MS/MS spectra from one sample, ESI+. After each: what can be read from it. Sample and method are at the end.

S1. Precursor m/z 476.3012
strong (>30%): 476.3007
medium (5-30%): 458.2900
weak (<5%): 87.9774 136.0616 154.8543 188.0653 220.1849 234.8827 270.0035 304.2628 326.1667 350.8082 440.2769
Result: Mass differences fit H2O to 458.2900. By mass alone: 136.0616 C5H6N5+. tR 370 s.

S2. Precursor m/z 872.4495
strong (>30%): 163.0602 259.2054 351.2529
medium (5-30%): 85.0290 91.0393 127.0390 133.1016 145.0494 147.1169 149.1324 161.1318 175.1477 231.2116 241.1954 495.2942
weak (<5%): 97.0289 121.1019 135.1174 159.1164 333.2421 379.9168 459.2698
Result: By mass alone: 163.0602 C6H11O5+, 149.1324 C11H17+, 147.1169 C11H15+, 133.1016 C10H13+, 127.0390 C6H7O3+, 91.0393 C3H7O3+, 85.0290 C4H5O2+. Often a marker: 163.0602 (hexose oxonium); isomers are possible. tR 370 s.

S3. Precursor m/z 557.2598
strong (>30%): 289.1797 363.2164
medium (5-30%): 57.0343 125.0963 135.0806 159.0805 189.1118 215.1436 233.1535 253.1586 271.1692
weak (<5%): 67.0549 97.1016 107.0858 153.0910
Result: C27H41O12+; most likely C27H40O12 as [M+H]+. No structure assigned. tR 373 s.
Peak formulas, by exact mass: m/z 57.0343 C3H5O+; m/z 67.0549 C5H7+; m/z 97.1016 C7H13+; m/z 107.0858 C8H11+; m/z 125.0963 C8H13O+; m/z 135.0806 C9H11O+; m/z 153.0910 C9H13O2+; m/z 159.0805 C11H11O+; m/z 189.1118 C9H17O4+; m/z 215.1436 C15H19O+; m/z 233.1535 C15H21O2+; m/z 253.1586 C18H21O+; m/z 271.1692 C18H23O2+; m/z 289.1797 C18H25O3+; m/z 363.2164 C21H31O5+

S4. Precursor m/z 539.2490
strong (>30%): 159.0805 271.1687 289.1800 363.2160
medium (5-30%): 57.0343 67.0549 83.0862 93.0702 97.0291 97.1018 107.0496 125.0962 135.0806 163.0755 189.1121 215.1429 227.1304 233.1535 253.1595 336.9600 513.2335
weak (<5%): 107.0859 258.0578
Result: Ion formula probably C27H39O11+. tR 373 s.
Peak formulas, by exact mass: m/z 57.0343 C3H5O+; m/z 67.0549 C5H7+; m/z 83.0862 C6H11+; m/z 93.0702 C7H9+; m/z 97.0291 C5H5O2+; m/z 97.1018 C7H13+; m/z 107.0496 C7H7O+; m/z 107.0859 C8H11+; m/z 125.0962 C8H13O+; m/z 135.0806 C9H11O+; m/z 159.0805 C11H11O+; m/z 163.0755 C10H11O2+; m/z 189.1121 C9H17O4+; m/z 215.1429 C15H19O+; m/z 233.1535 C15H21O2+; m/z 253.1595 C18H21O+; m/z 271.1687 C18H23O2+; m/z 289.1800 C18H25O3+; m/z 363.2160 C21H31O5+; m/z 513.2335 C25H37O11+

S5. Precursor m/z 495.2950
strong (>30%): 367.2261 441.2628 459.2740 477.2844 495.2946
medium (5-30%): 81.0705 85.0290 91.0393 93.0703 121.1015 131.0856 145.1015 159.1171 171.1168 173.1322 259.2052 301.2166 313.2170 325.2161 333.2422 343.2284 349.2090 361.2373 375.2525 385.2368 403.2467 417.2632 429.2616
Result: Ion formula probably C27H43O8+. tR 385 s.
Peak formulas, by exact mass: m/z 81.0705 C6H9+; m/z 85.0290 C4H5O2+; m/z 91.0393 C3H7O3+; m/z 93.0703 C7H9+; m/z 121.1015 C9H13+; m/z 131.0856 C10H11+; m/z 145.1015 C11H13+; m/z 159.1171 C12H15+; m/z 171.1168 C13H15+; m/z 173.1322 C13H17+; m/z 259.2052 C18H27O+; m/z 301.2166 C20H29O2+; m/z 313.2170 C21H29O2+; m/z 333.2422 C21H33O3+; m/z 361.2373 C22H33O4+; m/z 367.2261 C24H31O3+; m/z 375.2525 C23H35O4+; m/z 385.2368 C24H33O4+; m/z 403.2467 C24H35O5+; m/z 417.2632 C25H37O5+; m/z 441.2628 C27H37O5+; m/z 459.2740 C27H39O6+; m/z 477.2844 C27H41O7+; m/z 495.2946 C27H43O8+ precursor

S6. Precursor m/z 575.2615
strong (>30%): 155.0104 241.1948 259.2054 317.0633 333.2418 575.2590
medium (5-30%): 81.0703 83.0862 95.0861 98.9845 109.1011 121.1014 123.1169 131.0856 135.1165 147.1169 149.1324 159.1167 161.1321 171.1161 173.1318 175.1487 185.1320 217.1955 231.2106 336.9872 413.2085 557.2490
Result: Likely the lipid LPI 18:4 (C27H45O12P, [M+H-H2O]+). tR 390 s.
Peak formulas, by exact mass: m/z 81.0703 C6H9+; m/z 83.0862 C6H11+; m/z 95.0861 C7H11+; m/z 98.9845 H4O4P+; m/z 109.1011 C8H13+; m/z 121.1014 C9H13+; m/z 123.1169 C9H15+; m/z 131.0856 C10H11+; m/z 135.1165 C10H15+; m/z 147.1169 C11H15+; m/z 149.1324 C11H17+; m/z 155.0104 C3H8O5P+; m/z 159.1167 C12H15+; m/z 161.1321 C12H17+; m/z 171.1161 C13H15+; m/z 173.1318 C13H17+; m/z 175.1487 C13H19+; m/z 185.1320 C14H17+; m/z 217.1955 C16H25+; m/z 231.2106 C17H27+; m/z 241.1948 C18H25+; m/z 259.2054 C18H27O+; m/z 317.0633 C9H18O10P+; m/z 333.2418 C21H33O3+; m/z 413.2085 C21H34O6P+; m/z 575.2590 C27H44O11P+ precursor

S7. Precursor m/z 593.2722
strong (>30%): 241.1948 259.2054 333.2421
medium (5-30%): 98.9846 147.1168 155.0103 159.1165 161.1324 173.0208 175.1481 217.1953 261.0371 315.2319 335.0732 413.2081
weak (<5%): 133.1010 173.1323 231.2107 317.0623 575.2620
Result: Likely the lipid LPI 18:4 (C27H45O12P, [M+H]+). tR 390 s.
Peak formulas, by exact mass: m/z 98.9846 H4O4P+; m/z 133.1010 C10H13+; m/z 147.1168 C11H15+; m/z 155.0103 C3H8O5P+; m/z 159.1165 C12H15+; m/z 161.1324 C12H17+; m/z 173.0208 C3H10O6P+; m/z 173.1323 C13H17+; m/z 175.1481 C13H19+; m/z 217.1953 C16H25+; m/z 231.2107 C17H27+; m/z 241.1948 C18H25+; m/z 259.2054 C18H27O+; m/z 261.0371 C6H14O9P+; m/z 315.2319 C21H31O2+; m/z 317.0623 C9H18O10P+; m/z 333.2421 C21H33O3+; m/z 335.0732 C9H20O11P+; m/z 413.2081 C21H34O6P+; m/z 575.2620 C27H44O11P+

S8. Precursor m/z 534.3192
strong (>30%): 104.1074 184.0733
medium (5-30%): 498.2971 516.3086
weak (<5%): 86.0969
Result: Likely the lipid PC 18:2 (C26H48NO8P, [M+H]+). tR 391 s.
Peak formulas, by exact mass: m/z 86.0969 C5H12N+; m/z 104.1074 C5H14NO+; m/z 184.0733 C5H15NO4P+; m/z 498.2971 C26H45NO6P+; m/z 516.3086 C26H47NO7P+

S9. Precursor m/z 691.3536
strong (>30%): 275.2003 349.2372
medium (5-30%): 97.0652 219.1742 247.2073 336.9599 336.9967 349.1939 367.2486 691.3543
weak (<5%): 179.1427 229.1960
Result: C33H55O15+; most likely C33H54O15 as [M+H]+. No structure assigned. tR 398 s.
Peak formulas, by exact mass: m/z 97.0652 C6H9O+; m/z 179.1427 C12H19O+; m/z 219.1742 C15H23O+; m/z 229.1960 C17H25+; m/z 275.2003 C18H27O2+; m/z 349.1939 C27H25+; m/z 349.2372 C21H33O4+; m/z 367.2486 C21H35O5+; m/z 691.3543 C33H55O15+ precursor

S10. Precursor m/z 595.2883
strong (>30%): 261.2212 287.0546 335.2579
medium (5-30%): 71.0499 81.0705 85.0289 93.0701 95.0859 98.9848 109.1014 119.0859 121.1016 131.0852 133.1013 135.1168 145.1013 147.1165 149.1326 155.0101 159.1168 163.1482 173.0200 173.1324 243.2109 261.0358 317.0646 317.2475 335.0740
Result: Tentatively the lipid LPI 18:3 (C27H47O12P, [M+H]+). tR 407 s.
Peak formulas, by exact mass: m/z 71.0499 C4H7O+; m/z 81.0705 C6H9+; m/z 85.0289 C4H5O2+; m/z 93.0701 C7H9+; m/z 95.0859 C7H11+; m/z 98.9848 H4O4P+; m/z 109.1014 C8H13+; m/z 119.0859 C9H11+; m/z 121.1016 C9H13+; m/z 131.0852 C10H11+; m/z 133.1013 C10H13+; m/z 135.1168 C10H15+; m/z 145.1013 C11H13+; m/z 147.1165 C11H15+; m/z 149.1326 C11H17+; m/z 155.0101 C3H8O5P+; m/z 159.1168 C12H15+; m/z 163.1482 C12H19+; m/z 173.1324 C13H17+; m/z 243.2109 C18H27+; m/z 261.2212 C18H29O+; m/z 287.0546 C15H11O6+; m/z 317.0646 C16H13O7+; m/z 317.2475 C21H33O2+; m/z 335.0740 C9H20O11P+; m/z 335.2579 C21H35O3+

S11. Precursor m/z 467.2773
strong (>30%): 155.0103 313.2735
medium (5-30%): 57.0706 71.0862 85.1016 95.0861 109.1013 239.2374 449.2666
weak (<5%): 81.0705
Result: Ion formula probably C22H44O8P+. tR 412 s.
Peak formulas, by exact mass: m/z 57.0706 C4H9+; m/z 71.0862 C5H11+; m/z 81.0705 C6H9+; m/z 85.1016 C6H13+; m/z 95.0861 C7H11+; m/z 109.1013 C8H13+; m/z 155.0103 C3H8O5P+; m/z 239.2374 C16H31O+; m/z 313.2735 C19H37O3+; m/z 449.2666 C22H42O7P+

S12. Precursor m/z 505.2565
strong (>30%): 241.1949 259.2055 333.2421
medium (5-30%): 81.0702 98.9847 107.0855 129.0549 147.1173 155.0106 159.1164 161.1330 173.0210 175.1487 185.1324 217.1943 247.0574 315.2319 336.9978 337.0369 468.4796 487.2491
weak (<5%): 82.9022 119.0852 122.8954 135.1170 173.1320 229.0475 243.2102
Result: Likely the lipid LPG 18:4 (C24H41O9P, [M+H]+). tR 412 s.
Peak formulas, by exact mass: m/z 81.0702 C6H9+; m/z 98.9847 H4O4P+; m/z 107.0855 C8H11+; m/z 119.0852 C9H11+; m/z 129.0549 C6H9O3+; m/z 135.1170 C10H15+; m/z 147.1173 C11H15+; m/z 155.0106 C3H8O5P+; m/z 159.1164 C12H15+; m/z 161.1330 C12H17+; m/z 173.0210 C3H10O6P+; m/z 173.1320 C13H17+; m/z 175.1487 C13H19+; m/z 185.1324 C14H17+; m/z 217.1943 C16H25+; m/z 229.0475 C6H14O7P+; m/z 241.1949 C18H25+; m/z 243.2102 C18H27+; m/z 247.0574 C6H16O8P+; m/z 259.2055 C18H27O+; m/z 315.2319 C21H31O2+; m/z 333.2421 C21H33O3+

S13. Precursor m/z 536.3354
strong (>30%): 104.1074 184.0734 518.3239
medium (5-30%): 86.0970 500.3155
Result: Tentatively the lipid LPC 18:2;O (C26H50NO8P, [M+H]+). tR 413 s.
Peak formulas, by exact mass: m/z 86.0970 C5H12N+; m/z 104.1074 C5H14NO+; m/z 184.0734 C5H15NO4P+; m/z 500.3155 C26H47NO6P+; m/z 518.3239 C26H49NO7P+

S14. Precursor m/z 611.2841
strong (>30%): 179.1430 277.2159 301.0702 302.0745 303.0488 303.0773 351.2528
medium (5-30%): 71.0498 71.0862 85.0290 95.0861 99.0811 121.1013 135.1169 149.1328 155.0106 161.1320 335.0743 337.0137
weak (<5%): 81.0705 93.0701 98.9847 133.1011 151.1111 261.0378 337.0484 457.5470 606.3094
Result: Tentatively the lipid PI 18:2 (C27H47O13P, [M+H]+). This scan alone may not settle the call. tR 416 s.
Peak formulas, by exact mass: m/z 71.0498 C4H7O+; m/z 71.0862 C5H11+; m/z 81.0705 C6H9+; m/z 85.0290 C4H5O2+; m/z 93.0701 C7H9+; m/z 95.0861 C7H11+; m/z 98.9847 H4O4P+; m/z 99.0811 C6H11O+; m/z 121.1013 C9H13+; m/z 133.1011 C10H13+; m/z 135.1169 C10H15+; m/z 149.1328 C11H17+; m/z 151.1111 C10H15O+; m/z 155.0106 C3H8O5P+; m/z 161.1320 C12H17+; m/z 179.1430 C12H19O+; m/z 261.0378 C6H14O9P+; m/z 277.2159 C18H29O2+; m/z 301.0702 C16H13O6+; m/z 303.0488 C8H16O10P+; m/z 303.0773 C16H16O4P+; m/z 335.0743 C9H20O11P+; m/z 351.2528 C21H35O4+

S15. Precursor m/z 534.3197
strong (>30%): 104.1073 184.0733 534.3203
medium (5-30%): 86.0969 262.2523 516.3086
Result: Likely the lipid PC 18:2 (C26H48NO8P, [M+H]+). tR 428 s.
Peak formulas, by exact mass: m/z 86.0969 C5H12N+; m/z 104.1073 C5H14NO+; m/z 184.0733 C5H15NO4P+; m/z 262.2523 C18H32N+; m/z 516.3086 C26H47NO7P+; m/z 534.3203 C26H49NO8P+ precursor

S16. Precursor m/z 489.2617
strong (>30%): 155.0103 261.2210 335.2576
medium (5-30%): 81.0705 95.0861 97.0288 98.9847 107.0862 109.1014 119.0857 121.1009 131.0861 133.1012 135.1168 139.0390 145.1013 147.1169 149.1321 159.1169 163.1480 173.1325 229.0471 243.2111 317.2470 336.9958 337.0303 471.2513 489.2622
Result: Ion formula probably C24H42O8P+. tR 434 s.
Peak formulas, by exact mass: m/z 81.0705 C6H9+; m/z 95.0861 C7H11+; m/z 97.0288 C5H5O2+; m/z 98.9847 H4O4P+; m/z 107.0862 C8H11+; m/z 109.1014 C8H13+; m/z 119.0857 C9H11+; m/z 121.1009 C9H13+; m/z 131.0861 C10H11+; m/z 133.1012 C10H13+; m/z 135.1168 C10H15+; m/z 139.0390 C7H7O3+; m/z 145.1013 C11H13+; m/z 147.1169 C11H15+; m/z 149.1321 C11H17+; m/z 155.0103 C3H8O5P+; m/z 159.1169 C12H15+; m/z 163.1480 C12H19+; m/z 173.1325 C13H17+; m/z 229.0471 C6H14O7P+; m/z 243.2111 C18H27+; m/z 261.2210 C18H29O+; m/z 317.2470 C21H33O2+; m/z 335.2576 C21H35O3+; m/z 471.2513 C24H40O7P+; m/z 489.2622 C24H42O8P+ precursor

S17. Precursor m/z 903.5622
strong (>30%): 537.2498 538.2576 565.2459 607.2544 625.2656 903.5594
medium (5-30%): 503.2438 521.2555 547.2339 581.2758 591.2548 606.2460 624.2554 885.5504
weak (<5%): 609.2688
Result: [M+H]+ of C55H74N4O7; a weak lead is C=Cc1c(C)c2cc3nc(c4c5nc(cc6[nH]c(cc1[nH]2)c(C)c6CC)C(C)=C5C(=O)OC4(O)C(=O)OC)C(CCC(=O)OCC=C(C)CCCC(C)CCCC(C)CCCC(C)C)C3C or something close to it. tR 462 s.
Peak formulas, by exact mass: m/z 537.2498 C32H33N4O4+; m/z 547.2339 C33H31N4O4+; m/z 565.2459 C33H33N4O5+; m/z 581.2758 C34H37N4O5+; m/z 606.2460 C35H34N4O6+•; m/z 607.2544 C35H35N4O6+; m/z 609.2688 C35H37N4O6+; m/z 625.2656 C35H37N4O7+; m/z 885.5504 C55H73N4O6+; m/z 903.5594 C55H75N4O7+ precursor
Chance of each structure for C55H74N4O7 [M+H]+: C=Cc1c(C)c2cc3nc(c4c5nc(cc6[nH]c(cc1[nH]2)c(C)c6CC)C(C)=C5C(=O)OC4(O)C(=O)OC)C(CCC(=O)OCC=C(C)CCCC(C)CCCC(C)CCCC(C)C)C3C (63%); something else (37%)

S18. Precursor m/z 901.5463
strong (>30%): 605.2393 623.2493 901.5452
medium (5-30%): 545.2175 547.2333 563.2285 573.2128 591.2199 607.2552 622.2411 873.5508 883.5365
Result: Ion formula probably C55H73N4O7+. tR 478 s.
Peak formulas, by exact mass: m/z 545.2175 C33H29N4O4+; m/z 547.2333 C33H31N4O4+; m/z 563.2285 C33H31N4O5+; m/z 573.2128 C34H29N4O5+; m/z 605.2393 C35H33N4O6+; m/z 607.2552 C35H35N4O6+; m/z 622.2411 C35H34N4O7+•; m/z 623.2493 C35H35N4O7+; m/z 873.5508 C54H73N4O6+; m/z 883.5365 C55H71N4O6+; m/z 901.5452 C55H73N4O7+ precursor
Chance of each structure for C55H72N4O7 [M+H]+: C=CC1=C(C)C2=NC1=CC1=NC(=C(CC)C1=CO)C=c1[nH]c3c(c1C)C(=O)C(O)(C(=O)OC)C=3C1=NC(=C2)C(C)C1CCC(=O)OCC=C(C)CCCC(C)CCCC(C)CCCC(C)C (50%); something else (50%)

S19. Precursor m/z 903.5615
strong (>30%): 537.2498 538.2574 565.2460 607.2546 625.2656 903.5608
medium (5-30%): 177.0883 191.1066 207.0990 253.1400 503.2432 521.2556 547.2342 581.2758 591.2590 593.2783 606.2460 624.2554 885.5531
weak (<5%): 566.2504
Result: [M+H]+ of C55H74N4O7; a weak lead is C=Cc1c(C)c2cc3nc(c4c5nc(cc6[nH]c(cc1[nH]2)c(C)c6CC)C(C)=C5C(=O)OC4(O)C(=O)OC)C(CCC(=O)OCC=C(C)CCCC(C)CCCC(C)CCCC(C)C)C3C or something close to it. tR 487 s.
Peak formulas, by exact mass: m/z 191.1066 C12H15O2+; m/z 253.1400 C9H21N2O6+; m/z 537.2498 C32H33N4O4+; m/z 547.2342 C33H31N4O4+; m/z 565.2460 C33H33N4O5+; m/z 581.2758 C34H37N4O5+; m/z 591.2590 C35H35N4O5+; m/z 607.2546 C35H35N4O6+; m/z 625.2656 C35H37N4O7+; m/z 885.5531 C55H73N4O6+; m/z 903.5608 C55H75N4O7+ precursor
Chance of each structure for C55H74N4O7 [M+H]+: C=Cc1c(C)c2cc3nc(c4c5nc(cc6[nH]c(cc1[nH]2)c(C)c6CC)C(C)=C5C(=O)OC4(O)C(=O)OC)C(CCC(=O)OCC=C(C)CCCC(C)CCCC(C)CCCC(C)C)C3C (62%); something else (38%)

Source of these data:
Organism or sample type: Baptisia
Mass spectrometer: Orbitrap Fusion
Study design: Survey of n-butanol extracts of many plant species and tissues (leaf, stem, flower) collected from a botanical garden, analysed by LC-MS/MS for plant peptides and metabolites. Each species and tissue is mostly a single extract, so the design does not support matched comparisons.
Setting: botanical garden, adult live plants
Dataset: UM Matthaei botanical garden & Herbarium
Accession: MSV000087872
